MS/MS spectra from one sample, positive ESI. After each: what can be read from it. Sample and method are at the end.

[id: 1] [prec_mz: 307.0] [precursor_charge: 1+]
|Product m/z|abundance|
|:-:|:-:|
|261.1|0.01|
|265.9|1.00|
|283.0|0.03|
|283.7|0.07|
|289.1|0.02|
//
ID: Reads as inorganic or metal-containing ion. A better scan would help confirm this. Estimated probability 0.78. tR 18.2 min. CE 35.

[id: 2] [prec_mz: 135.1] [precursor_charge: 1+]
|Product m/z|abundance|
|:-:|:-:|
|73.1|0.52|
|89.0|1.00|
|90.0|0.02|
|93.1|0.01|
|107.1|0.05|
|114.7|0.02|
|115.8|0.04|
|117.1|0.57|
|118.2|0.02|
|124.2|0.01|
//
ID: Ion formula C6H15O3+; adduct and structure open. A better scan would help confirm this. tR 17.8 min. CE 35.

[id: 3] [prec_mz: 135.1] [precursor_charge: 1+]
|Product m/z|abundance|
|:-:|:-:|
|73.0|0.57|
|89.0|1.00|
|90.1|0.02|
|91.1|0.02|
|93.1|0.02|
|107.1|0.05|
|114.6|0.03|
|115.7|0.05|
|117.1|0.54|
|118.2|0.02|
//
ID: Ion formula C6H15O3+; adduct and structure open. A better scan would help confirm this. tR 17.8 min. CE 35.

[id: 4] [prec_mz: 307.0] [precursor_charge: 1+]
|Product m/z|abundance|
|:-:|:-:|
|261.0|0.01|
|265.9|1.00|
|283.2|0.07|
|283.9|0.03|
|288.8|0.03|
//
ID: Reads as inorganic or metal-containing ion. A better scan would help confirm this. Estimated probability 0.78. tR 17.4 min. CE 35.

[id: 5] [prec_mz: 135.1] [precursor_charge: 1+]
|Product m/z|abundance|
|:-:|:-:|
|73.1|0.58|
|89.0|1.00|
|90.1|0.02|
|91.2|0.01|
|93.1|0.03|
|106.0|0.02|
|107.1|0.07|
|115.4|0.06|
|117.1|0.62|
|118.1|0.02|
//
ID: Ion formula C6H15O3+; adduct and structure open. A better scan would help confirm this. tR 17.9 min. CE 35.

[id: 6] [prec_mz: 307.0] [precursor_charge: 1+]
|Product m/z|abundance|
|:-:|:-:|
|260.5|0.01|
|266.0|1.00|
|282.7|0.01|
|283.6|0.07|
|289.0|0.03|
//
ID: Reads as inorganic or metal-containing ion. A better scan would help confirm this. Estimated probability 0.77. tR 18.0 min. CE 35.

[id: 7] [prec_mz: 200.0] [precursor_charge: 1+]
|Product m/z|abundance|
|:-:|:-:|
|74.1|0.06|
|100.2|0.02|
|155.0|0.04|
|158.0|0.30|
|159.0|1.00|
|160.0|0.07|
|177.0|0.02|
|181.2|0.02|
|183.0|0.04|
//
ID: Reads as inorganic or metal-containing ion. A better scan would help confirm this. Estimated probability 0.78. The spectrum may be mixed. tR 18.3 min. CE 35.

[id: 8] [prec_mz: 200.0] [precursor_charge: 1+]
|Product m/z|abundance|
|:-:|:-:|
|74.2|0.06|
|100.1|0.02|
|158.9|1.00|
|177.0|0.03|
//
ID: Reads as inorganic or metal-containing ion. A better scan would help confirm this. Estimated probability 0.78. The spectrum may be mixed. tR 18.4 min. CE 35.

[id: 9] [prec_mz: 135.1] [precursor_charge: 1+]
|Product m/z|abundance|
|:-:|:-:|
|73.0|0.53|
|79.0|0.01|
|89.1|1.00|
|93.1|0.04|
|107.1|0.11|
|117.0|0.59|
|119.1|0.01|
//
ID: Ion formula C6H15O3+; adduct and structure open. A better scan would help confirm this. tR 18.0 min. CE 35.

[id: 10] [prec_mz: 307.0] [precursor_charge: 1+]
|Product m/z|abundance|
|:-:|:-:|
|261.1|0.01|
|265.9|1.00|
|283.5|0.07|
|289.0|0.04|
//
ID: Reads as inorganic or metal-containing ion. A better scan would help confirm this. Estimated probability 0.78. tR 18.3 min. CE 35.

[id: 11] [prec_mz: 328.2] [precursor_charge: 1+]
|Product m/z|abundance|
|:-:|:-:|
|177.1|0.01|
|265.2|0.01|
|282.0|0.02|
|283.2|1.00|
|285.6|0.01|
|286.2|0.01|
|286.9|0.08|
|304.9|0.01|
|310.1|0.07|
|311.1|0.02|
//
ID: Best ion formula, uncertain: C14H34NO7+. The call may need more than this one scan. tR 17.6 min. CE 35.

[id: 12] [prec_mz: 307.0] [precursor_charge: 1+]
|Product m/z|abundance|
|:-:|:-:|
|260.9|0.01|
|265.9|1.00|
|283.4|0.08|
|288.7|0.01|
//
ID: Reads as inorganic or metal-containing ion. A better scan would help confirm this. Estimated probability 0.78. tR 18.3 min. CE 35.

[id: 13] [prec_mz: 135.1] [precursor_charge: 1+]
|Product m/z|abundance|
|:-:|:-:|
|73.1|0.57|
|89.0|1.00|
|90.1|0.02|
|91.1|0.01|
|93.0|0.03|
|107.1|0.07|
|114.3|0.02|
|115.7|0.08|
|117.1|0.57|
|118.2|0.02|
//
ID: Ion formula C6H15O3+; adduct and structure open. A better scan would help confirm this. tR 17.7 min. CE 35.

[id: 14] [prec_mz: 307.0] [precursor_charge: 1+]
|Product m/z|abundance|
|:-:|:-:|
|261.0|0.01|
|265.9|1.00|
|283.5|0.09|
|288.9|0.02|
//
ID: Reads as inorganic or metal-containing ion. A better scan would help confirm this. Estimated probability 0.78. tR 18.1 min. CE 35.

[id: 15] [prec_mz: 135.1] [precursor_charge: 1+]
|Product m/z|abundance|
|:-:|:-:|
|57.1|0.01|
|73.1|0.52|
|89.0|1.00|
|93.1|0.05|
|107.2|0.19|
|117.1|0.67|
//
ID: Ion formula C6H15O3+; adduct and structure open. A better scan would help confirm this. tR 18.1 min. CE 35.

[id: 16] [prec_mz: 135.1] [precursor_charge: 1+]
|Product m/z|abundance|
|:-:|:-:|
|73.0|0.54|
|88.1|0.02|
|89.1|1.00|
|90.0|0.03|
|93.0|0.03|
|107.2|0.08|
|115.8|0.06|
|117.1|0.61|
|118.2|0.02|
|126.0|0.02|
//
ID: Ion formula C6H15O3+; adduct and structure open. A better scan would help confirm this. Estimated probability 0.97. tR 17.6 min. CE 35.
Structure candidates for C6H14O3 [M+H]+, most likely first: 0.12 2-(2-Ethoxyethoxy)ethanol, CCOCCOCCO; 0.88 something else

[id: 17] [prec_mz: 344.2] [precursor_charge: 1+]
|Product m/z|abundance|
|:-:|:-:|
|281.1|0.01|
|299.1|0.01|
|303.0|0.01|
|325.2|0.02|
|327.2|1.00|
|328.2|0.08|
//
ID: Best ion formula, uncertain: C14H34NO8+. The call may need more than this one scan. tR 18.3 min. CE 35.

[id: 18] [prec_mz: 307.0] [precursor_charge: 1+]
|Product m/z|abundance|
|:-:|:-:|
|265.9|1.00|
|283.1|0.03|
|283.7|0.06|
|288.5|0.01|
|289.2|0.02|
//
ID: Reads as inorganic or metal-containing ion. A better scan would help confirm this. Estimated probability 0.78. tR 18.2 min. CE 35.

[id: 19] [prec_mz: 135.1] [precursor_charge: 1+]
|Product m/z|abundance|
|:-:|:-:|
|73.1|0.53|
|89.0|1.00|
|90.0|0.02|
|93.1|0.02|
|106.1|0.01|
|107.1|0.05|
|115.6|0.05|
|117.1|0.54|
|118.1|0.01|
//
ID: Ion formula C6H15O3+; adduct and structure open. A better scan would help confirm this. tR 17.7 min. CE 35.

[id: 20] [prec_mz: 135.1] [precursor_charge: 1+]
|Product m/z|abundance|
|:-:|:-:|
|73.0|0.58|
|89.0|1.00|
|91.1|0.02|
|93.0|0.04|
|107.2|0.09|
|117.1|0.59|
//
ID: Ion formula C6H15O3+; adduct and structure open. A better scan would help confirm this. tR 18.0 min. CE 35.

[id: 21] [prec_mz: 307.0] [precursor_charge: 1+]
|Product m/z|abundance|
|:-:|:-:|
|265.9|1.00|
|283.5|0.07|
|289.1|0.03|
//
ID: Reads as inorganic or metal-containing ion. A better scan would help confirm this. Estimated probability 0.78. tR 18.4 min. CE 35.

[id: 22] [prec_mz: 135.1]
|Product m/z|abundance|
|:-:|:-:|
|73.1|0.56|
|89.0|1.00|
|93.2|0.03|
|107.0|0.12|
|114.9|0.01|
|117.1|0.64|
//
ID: Best ion formula, uncertain: C6H15O3+. The call may need more than this one scan. tR 17.5 min. CE 35.

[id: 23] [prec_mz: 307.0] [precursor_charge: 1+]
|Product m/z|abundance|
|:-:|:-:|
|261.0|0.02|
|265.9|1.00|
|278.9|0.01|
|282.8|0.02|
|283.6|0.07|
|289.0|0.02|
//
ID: Reads as inorganic or metal-containing ion. A better scan would help confirm this. Estimated probability 0.78. tR 18.0 min. CE 35.

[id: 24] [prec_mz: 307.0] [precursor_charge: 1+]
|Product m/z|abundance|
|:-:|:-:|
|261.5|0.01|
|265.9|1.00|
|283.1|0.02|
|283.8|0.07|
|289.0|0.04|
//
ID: Reads as inorganic or metal-containing ion. A better scan would help confirm this. Estimated probability 0.78. tR 18.1 min. CE 35.

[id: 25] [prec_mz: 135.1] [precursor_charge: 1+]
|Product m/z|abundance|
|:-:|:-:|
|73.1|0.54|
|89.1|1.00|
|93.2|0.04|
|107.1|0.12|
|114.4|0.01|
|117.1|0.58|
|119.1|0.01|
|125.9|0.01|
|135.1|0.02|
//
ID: Ion formula C6H15O3+; adduct and structure open. A better scan would help confirm this. tR 17.6 min. CE 35.

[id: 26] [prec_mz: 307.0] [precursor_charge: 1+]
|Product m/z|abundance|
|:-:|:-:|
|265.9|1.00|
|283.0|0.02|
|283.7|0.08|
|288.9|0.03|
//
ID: Reads as inorganic or metal-containing ion. A better scan would help confirm this. Estimated probability 0.78. tR 18.4 min. CE 35.

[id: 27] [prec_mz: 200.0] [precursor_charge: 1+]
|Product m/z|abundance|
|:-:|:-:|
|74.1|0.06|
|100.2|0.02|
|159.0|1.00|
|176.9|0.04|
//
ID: Reads as inorganic or metal-containing ion. A better scan would help confirm this. Estimated probability 0.78. The spectrum may be mixed. tR 18.4 min. CE 35.

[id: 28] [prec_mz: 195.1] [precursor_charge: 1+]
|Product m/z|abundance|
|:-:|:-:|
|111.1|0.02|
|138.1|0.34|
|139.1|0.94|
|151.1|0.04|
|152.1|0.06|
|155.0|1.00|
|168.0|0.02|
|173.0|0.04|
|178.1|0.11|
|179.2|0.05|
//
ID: Best ion formula, uncertain: C8H11N4O2+. The call may need more than this one scan. tR 17.7 min. CE 35.

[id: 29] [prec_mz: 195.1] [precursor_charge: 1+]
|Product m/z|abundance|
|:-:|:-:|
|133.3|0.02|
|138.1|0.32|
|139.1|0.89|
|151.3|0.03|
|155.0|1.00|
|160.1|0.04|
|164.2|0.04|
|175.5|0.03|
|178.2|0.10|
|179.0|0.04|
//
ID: Best ion formula, uncertain: C8H11N4O2+. The call may need more than this one scan. tR 17.7 min. CE 35.

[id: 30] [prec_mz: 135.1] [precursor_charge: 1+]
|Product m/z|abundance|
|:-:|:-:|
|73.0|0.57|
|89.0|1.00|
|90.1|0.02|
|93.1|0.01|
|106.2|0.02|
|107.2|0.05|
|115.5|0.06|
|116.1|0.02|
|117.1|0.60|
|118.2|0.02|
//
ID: Ion formula C6H15O3+; adduct and structure open. A better scan would help confirm this. tR 17.9 min. CE 35.

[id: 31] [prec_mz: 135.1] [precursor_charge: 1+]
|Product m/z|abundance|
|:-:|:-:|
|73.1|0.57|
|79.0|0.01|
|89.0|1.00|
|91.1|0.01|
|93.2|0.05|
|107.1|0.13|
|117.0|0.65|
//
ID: Ion formula C6H15O3+; adduct and structure open. A better scan would help confirm this. tR 17.6 min. CE 35.

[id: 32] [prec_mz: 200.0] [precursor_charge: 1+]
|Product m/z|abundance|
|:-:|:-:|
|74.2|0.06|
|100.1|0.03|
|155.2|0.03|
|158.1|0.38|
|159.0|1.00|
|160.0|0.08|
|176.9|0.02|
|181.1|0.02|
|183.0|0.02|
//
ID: Reads as inorganic or metal-containing ion. A better scan would help confirm this. Estimated probability 0.78. The spectrum may be mixed. tR 18.3 min. CE 35.

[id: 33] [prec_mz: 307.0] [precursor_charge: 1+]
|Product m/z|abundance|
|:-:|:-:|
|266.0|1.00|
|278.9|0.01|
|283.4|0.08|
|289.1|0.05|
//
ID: Reads as inorganic or metal-containing ion. A better scan would help confirm this. Estimated probability 0.78. tR 17.5 min. CE 35.

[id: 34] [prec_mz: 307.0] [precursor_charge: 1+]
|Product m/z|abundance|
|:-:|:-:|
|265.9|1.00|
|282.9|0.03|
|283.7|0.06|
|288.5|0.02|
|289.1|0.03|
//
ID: Reads as inorganic or metal-containing ion. A better scan would help confirm this. Estimated probability 0.78. tR 17.3 min. CE 35.

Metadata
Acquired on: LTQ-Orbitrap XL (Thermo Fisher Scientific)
Sample metadata: a blank or control run
Study: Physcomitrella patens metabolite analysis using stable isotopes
